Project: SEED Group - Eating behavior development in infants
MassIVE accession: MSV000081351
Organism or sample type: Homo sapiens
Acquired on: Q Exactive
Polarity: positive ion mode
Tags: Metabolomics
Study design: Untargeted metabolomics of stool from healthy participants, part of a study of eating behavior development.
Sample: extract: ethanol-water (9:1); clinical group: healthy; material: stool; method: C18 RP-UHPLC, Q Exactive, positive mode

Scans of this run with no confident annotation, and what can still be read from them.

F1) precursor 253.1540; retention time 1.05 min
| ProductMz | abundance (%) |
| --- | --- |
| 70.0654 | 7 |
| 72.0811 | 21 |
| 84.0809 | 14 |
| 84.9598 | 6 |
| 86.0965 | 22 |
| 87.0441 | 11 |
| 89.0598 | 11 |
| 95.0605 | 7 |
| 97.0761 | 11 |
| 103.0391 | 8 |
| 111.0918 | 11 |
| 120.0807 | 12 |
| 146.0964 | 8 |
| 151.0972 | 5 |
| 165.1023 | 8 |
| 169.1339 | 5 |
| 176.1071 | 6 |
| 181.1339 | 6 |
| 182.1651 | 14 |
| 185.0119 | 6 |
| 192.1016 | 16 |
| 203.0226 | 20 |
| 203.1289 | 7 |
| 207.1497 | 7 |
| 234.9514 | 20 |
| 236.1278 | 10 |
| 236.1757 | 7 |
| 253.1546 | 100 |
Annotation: Ion formula probably C13H21N2O3+. Estimated probability 0.55.
Annotated peaks: m/z 70.0654 C4H8N+; m/z 72.0811 C4H10N+; m/z 84.0809 C5H10N+; m/z 86.0965 C5H12N+; m/z 87.0441 C4H7O2+; m/z 95.0605 C5H7N2+; m/z 97.0761 C5H9N2+; m/z 103.0391 C4H7O3+; m/z 111.0918 C6H11N2+; m/z 120.0807 C8H10N+; m/z 146.0964 C10H12N+; m/z 165.1023 C9H13N2O+ loss of C4H8O2; m/z 169.1339 C9H17N2O+ loss of C4H4O2; m/z 176.1071 C11H14NO+ loss of C2H7NO2; m/z 181.1339 C10H17N2O+ loss of C3H4O2; m/z 192.1016 C11H14NO2+ loss of C2H7NO; m/z 207.1497 C12H19N2O+ loss of CH2O2; m/z 236.1278 C13H18NO3+ loss of NH3; m/z 253.1546 precursor

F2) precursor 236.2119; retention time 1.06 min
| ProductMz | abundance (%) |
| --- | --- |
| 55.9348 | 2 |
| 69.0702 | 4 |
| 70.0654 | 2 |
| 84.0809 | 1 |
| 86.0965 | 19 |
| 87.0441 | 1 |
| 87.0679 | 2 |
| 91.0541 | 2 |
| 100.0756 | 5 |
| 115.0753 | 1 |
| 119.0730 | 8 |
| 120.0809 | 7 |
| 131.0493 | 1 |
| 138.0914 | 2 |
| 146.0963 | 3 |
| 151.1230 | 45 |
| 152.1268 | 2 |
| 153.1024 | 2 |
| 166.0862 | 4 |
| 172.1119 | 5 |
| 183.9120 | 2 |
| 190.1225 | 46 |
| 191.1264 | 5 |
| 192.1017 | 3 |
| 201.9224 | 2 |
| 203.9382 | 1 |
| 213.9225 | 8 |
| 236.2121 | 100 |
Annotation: Ion formula probably C14H26N3+. The call may need more than this one scan. Estimated probability 0.84.
Annotated peaks: m/z 69.0702 C5H9+; m/z 70.0654 C4H8N+; m/z 86.0965 C5H12N+; m/z 119.0730 C8H9N+•; m/z 120.0809 C8H10N+; m/z 151.1230 C9H15N2+ loss of C5H11N; m/z 236.2121 precursor

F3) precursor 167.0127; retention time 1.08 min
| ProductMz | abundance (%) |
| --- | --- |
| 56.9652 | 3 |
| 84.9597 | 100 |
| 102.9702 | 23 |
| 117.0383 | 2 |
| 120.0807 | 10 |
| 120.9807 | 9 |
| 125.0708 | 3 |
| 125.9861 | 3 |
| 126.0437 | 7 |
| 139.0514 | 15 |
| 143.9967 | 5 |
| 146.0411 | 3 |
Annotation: Likely calcium adduct ion: CaC5H7N2O2+. Estimated probability 0.86.

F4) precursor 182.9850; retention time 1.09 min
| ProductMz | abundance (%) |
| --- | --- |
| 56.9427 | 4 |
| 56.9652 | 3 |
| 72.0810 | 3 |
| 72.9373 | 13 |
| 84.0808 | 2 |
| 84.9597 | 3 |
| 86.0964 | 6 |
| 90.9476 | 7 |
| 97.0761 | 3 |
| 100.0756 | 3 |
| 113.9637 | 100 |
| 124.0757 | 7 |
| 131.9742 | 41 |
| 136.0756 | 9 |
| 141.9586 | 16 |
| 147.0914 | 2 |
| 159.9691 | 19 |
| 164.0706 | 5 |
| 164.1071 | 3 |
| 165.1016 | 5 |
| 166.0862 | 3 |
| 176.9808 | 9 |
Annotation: Reads as inorganic or metal-containing ion. Estimated probability 0.80.

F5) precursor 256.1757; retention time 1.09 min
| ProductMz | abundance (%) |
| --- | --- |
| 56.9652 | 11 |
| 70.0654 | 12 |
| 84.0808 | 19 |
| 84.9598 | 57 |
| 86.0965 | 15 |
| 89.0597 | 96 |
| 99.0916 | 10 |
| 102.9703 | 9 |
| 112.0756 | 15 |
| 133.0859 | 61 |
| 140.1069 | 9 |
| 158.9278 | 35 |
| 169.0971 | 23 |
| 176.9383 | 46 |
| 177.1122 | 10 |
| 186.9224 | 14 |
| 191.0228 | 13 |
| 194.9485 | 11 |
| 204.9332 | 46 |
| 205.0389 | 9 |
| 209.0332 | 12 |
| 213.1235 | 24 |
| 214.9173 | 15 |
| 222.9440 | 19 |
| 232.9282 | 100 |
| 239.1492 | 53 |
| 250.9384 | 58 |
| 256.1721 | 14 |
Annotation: The ion is C10H26NO6+. Much of the strong signal is not assigned to this ion.

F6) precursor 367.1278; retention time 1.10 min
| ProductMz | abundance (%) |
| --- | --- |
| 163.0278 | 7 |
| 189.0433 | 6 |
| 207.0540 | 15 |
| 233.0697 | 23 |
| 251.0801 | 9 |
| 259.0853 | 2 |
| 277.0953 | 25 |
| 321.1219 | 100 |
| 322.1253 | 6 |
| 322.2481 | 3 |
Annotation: Mass differences fit CH2O2 to 321.1219. Ranked ion formulas (unconfirmed): C12H23N4O7S+ (score 0.25, explains 86%).

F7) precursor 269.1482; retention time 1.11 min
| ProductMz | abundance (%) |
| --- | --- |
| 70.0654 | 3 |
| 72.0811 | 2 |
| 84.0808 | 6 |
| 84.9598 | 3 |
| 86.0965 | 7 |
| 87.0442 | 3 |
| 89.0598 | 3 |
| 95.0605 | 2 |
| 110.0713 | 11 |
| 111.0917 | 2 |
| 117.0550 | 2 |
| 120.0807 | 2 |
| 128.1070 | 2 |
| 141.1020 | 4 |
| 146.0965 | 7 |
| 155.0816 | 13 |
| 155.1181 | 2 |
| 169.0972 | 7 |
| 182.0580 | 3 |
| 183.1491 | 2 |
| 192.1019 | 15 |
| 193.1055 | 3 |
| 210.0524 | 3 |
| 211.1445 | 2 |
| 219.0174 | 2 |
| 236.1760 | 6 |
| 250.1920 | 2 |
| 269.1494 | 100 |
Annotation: Ion formula probably C13H21N2O4+. This scan alone may not settle the call. Estimated probability 0.69.
Annotated peaks: m/z 70.0654 C4H8N+; m/z 72.0811 C4H10N+; m/z 84.0808 C5H10N+; m/z 86.0965 C5H12N+; m/z 87.0442 C4H7O2+; m/z 89.0598 C4H9O2+; m/z 95.0605 C5H7N2+; m/z 111.0917 C6H11N2+; m/z 117.0550 C5H9O3+; m/z 120.0807 C8H10N+; m/z 128.1070 C7H14NO+; m/z 141.1020 C7H13N2O+; m/z 146.0965 C10H12N+; m/z 155.0816 C7H11N2O2+; m/z 155.1181 C8H15N2O+; m/z 169.0972 C8H13N2O2+; m/z 182.0580 C9H10O4+•; m/z 183.1491 C10H19N2O+ loss of C3H2O3; m/z 192.1019 C11H14NO2+ loss of C2H7NO2; m/z 211.1445 C11H19N2O2+ loss of C2H2O2; m/z 269.1494 precursor

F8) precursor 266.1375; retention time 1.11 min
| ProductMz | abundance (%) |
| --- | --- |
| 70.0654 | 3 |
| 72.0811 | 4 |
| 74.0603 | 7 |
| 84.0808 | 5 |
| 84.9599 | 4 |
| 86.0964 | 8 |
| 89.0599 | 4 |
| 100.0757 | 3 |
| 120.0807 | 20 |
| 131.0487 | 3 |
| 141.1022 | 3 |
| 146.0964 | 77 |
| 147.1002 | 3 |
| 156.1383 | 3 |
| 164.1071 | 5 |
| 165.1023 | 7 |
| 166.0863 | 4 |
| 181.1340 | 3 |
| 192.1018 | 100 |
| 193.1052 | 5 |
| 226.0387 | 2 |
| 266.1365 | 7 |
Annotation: Ion formula probably C14H20NO4+. Estimated probability 0.78.
Annotated peaks: m/z 74.0603 C3H8NO+; m/z 84.0808 C5H10N+; m/z 86.0964 C5H12N+; m/z 120.0807 C8H10N+; m/z 146.0964 C10H12N+; m/z 164.1071 C10H14NO+; m/z 192.1018 C11H14NO2+ loss of C3H6O2; m/z 266.1365 precursor

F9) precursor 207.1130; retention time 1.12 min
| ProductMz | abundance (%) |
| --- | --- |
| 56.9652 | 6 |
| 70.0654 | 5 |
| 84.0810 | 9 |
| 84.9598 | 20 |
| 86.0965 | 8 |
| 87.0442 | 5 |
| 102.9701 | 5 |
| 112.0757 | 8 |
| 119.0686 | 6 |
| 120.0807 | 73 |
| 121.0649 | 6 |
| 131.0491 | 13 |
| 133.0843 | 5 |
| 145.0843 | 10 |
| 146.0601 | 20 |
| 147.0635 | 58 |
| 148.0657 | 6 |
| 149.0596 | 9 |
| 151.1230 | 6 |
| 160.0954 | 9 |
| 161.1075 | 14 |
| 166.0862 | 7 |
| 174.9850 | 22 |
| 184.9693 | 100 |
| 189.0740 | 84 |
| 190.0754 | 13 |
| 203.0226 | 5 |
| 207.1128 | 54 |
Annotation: Ion formula probably C11H15N2O2+. Another ion of the same compound would help confirm this. Much of the strong signal is not assigned to this ion.

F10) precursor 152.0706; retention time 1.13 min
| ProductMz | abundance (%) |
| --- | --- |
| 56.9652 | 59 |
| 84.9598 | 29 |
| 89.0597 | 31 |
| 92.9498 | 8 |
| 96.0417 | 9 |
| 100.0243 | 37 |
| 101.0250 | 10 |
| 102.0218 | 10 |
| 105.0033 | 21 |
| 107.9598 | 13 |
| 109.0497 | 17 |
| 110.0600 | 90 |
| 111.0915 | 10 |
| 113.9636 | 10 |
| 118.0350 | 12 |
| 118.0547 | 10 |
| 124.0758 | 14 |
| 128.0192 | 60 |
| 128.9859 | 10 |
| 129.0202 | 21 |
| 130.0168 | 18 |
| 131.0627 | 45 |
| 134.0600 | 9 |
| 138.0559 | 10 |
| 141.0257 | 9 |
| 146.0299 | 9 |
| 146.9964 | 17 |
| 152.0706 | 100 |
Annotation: C8H10NO2+; most likely C8H9NO2 as [M+H]+. No structure assigned.

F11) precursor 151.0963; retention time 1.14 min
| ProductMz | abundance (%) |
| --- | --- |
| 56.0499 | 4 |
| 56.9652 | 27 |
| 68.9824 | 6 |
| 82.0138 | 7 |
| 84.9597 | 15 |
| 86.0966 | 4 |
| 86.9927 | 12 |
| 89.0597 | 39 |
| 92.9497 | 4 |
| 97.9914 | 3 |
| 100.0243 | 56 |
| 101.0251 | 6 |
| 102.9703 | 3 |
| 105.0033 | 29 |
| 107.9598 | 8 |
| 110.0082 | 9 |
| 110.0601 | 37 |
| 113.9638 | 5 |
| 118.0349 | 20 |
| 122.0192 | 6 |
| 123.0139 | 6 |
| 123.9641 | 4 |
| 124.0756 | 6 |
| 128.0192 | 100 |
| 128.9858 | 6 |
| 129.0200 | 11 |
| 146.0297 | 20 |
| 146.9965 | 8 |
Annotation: The ion is C6H15O4+. This scan alone may not settle the call. Much of the strong signal is not assigned to this ion.

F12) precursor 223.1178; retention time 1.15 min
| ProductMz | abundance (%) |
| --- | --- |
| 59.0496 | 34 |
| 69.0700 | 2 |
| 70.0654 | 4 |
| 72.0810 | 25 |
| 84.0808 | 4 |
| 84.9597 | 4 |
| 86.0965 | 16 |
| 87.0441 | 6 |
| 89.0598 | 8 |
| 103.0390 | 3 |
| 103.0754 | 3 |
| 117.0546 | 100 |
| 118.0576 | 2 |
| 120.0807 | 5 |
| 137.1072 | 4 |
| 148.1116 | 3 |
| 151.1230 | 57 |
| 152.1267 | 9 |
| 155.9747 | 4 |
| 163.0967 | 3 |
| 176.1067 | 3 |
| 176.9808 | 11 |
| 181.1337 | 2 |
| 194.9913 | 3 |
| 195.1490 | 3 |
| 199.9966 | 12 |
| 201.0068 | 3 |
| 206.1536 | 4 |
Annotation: Small ions: 151.1230 C9H15N2+, 117.0546 C5H9O3+, 89.0598 C4H9O2+, 87.0441 C4H7O2+, 86.0965 C5H12N+, 72.0810 C4H10N+, 59.0496 C3H7O+. Often a marker: 86.0965 (leucine or isoleucine immonium); isomers are possible.

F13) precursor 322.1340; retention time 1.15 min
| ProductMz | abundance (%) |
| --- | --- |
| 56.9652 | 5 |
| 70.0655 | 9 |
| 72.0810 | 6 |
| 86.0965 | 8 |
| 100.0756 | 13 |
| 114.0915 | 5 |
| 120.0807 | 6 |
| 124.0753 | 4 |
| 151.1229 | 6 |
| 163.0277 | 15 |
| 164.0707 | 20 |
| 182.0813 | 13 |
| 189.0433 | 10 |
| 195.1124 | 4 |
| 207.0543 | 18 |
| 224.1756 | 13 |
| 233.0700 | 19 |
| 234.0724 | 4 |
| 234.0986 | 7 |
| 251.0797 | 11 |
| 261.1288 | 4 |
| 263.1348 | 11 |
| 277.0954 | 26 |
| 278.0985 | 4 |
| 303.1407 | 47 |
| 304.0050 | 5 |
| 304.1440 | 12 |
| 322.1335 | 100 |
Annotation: Small ions: 151.1229 C9H15N2+, 120.0807 C8H10N+, 114.0915 C6H12NO+, 100.0756 C5H10NO+, 86.0965 C5H12N+, 72.0810 C4H10N+, 70.0655 C4H8N+. Often a marker: 86.0965 (leucine or isoleucine immonium), 70.0655 (proline immonium); isomers are possible.

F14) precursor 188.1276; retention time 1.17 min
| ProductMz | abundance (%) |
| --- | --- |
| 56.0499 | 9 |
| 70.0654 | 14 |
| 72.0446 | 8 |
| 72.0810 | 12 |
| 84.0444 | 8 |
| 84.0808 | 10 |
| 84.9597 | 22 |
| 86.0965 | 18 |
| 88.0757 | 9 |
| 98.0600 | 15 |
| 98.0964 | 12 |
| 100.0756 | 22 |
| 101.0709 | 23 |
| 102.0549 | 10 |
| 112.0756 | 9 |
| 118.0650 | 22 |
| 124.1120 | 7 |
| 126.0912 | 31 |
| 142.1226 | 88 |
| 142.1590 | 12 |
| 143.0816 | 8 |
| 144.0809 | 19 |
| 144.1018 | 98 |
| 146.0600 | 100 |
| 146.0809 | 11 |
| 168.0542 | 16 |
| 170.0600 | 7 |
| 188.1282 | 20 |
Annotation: C9H18NO3+; most likely C9H17NO3 as [M+H]+. No structure assigned. Estimated probability 0.77.
Annotated peaks: m/z 56.0499 C3H6N+; m/z 70.0654 C4H8N+; m/z 72.0446 C3H6NO+; m/z 72.0810 C4H10N+; m/z 84.0444 C4H6NO+; m/z 84.0808 C5H10N+; m/z 86.0965 C5H12N+; m/z 88.0757 C4H10NO+; m/z 98.0600 C5H8NO+ loss of C4H10O2; m/z 98.0964 C6H12N+ loss of C3H6O3; m/z 100.0756 C5H10NO+ loss of C4H8O2; m/z 102.0549 C4H8NO2+ loss of C5H10O; m/z 112.0756 C6H10NO+ loss of C3H8O2; m/z 118.0650 C8H8N+ loss of CH10O3; m/z 124.1120 C8H14N+ loss of CH2O2 + H2O; m/z 126.0912 C7H12NO+ loss of C2H6O2; m/z 142.1226 C8H16NO+ loss of CH2O2; m/z 144.1018 C7H14NO2+ loss of C2H4O; m/z 146.0809 C6H12NO3+ loss of C3H6; m/z 188.1282 precursor

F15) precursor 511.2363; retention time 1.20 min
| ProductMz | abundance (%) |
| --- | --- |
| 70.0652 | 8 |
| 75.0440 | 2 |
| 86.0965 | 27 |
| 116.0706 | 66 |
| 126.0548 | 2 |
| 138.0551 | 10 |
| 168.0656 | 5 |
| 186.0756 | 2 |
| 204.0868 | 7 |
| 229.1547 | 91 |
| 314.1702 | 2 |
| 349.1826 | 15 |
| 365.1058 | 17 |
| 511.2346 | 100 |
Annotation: Mass differences fit C6H10O5 to 349.1826. Small ions: 168.0656 C8H10NO3+, 138.0551 C7H8NO2+, 116.0706 C5H10NO2+, 86.0965 C5H12N+, 70.0652 C4H8N+. Often a marker: 86.0965 (leucine or isoleucine immonium); isomers are possible.

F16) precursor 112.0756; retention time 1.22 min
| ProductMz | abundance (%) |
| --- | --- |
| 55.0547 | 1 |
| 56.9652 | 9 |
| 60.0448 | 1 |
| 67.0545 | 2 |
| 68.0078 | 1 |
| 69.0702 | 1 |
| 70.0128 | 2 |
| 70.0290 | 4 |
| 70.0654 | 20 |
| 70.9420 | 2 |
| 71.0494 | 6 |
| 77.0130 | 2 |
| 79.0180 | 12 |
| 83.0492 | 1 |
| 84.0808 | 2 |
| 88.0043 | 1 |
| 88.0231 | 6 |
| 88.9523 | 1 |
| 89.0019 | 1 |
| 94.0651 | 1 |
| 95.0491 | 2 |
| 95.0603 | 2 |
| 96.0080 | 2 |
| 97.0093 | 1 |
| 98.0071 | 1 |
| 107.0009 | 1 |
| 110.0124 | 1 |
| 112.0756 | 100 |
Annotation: The ion is C6H10NO+.

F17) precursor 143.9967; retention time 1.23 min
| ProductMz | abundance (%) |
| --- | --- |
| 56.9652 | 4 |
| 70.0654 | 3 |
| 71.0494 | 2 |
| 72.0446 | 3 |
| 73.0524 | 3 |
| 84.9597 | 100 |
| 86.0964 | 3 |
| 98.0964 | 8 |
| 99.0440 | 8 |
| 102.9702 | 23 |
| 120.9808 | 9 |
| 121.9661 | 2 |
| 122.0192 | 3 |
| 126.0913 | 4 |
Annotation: Reads as inorganic or metal-containing ion. Estimated probability 0.80.

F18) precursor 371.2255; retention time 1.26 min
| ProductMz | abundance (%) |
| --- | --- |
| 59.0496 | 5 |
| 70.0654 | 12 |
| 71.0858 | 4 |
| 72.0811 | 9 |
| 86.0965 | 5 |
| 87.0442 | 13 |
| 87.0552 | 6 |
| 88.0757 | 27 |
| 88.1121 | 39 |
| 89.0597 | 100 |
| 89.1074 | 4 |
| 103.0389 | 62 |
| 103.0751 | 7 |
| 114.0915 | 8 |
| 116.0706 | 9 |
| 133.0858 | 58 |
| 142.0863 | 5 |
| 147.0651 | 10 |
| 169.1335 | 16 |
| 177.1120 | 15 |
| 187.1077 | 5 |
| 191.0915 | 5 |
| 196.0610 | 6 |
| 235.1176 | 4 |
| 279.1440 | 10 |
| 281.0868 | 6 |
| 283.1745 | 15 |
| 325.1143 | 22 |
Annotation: Small ions: 169.1335 C9H17N2O+, 116.0706 C5H10NO2+, 114.0915 C6H12NO+, 103.0751 C5H11O2+, 103.0389 C4H7O3+, 89.0597 C4H9O2+, 88.1121 C5H14N+, 88.0757 C4H10NO+, 87.0552 C3H7N2O+, 87.0442 C4H7O2+, 72.0811 C4H10N+, 70.0654 C4H8N+. Often a marker: 89.0597 (polyethylene glycol unit); isomers are possible.

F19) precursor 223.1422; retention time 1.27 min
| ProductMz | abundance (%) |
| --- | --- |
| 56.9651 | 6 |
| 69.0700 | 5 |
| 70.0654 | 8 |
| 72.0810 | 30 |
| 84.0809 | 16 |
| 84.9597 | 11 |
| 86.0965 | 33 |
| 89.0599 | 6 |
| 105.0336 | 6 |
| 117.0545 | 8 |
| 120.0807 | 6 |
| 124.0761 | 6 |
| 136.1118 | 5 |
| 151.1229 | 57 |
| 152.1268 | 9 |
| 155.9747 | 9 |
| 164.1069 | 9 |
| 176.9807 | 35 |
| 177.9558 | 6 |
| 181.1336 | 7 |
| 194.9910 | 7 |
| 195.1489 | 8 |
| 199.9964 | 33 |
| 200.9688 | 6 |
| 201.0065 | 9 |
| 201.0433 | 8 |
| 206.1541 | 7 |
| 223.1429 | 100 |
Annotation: Ion formula probably C10H20N2NaO2+. Another ion of the same compound would help confirm this. Estimated probability 0.77.
Annotated peaks: m/z 69.0700 C5H9+; m/z 70.0654 C4H8N+; m/z 72.0810 C4H10N+; m/z 84.0809 C5H10N+; m/z 86.0965 C5H12N+; m/z 105.0336 C7H5O+; m/z 120.0807 C8H10N+; m/z 124.0761 C7H10NO+ loss of C3H10NNaO; m/z 136.1118 C9H14N+ loss of CH6NNaO2; m/z 151.1229 C9H15N2+ loss of CH5NaO2; m/z 164.1069 C10H14NO+ loss of H6NNaO; m/z 181.1336 C10H17N2O+ loss of H3NaO; m/z 223.1429 precursor
